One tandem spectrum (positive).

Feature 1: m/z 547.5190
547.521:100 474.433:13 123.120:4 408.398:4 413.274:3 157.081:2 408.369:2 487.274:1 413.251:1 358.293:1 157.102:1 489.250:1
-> Formula candidates: C35H67N2O2+, score 0.28. RT = 6.6 min

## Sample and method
Sample: run type: standard; material: lipid standards
Study: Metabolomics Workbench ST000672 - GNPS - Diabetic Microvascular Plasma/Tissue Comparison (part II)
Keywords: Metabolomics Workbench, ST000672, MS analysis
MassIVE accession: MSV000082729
